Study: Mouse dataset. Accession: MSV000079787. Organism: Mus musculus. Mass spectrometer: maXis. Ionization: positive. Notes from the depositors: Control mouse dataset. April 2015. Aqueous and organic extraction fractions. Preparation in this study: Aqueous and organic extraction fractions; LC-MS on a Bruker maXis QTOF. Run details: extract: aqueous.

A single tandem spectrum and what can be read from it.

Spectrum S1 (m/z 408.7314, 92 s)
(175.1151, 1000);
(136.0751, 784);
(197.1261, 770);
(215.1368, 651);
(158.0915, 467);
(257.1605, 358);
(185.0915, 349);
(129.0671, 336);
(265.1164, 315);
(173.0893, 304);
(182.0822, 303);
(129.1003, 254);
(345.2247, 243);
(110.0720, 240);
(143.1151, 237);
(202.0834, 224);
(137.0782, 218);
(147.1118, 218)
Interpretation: By mass alone: 147.1118 C6H15N2O2+.
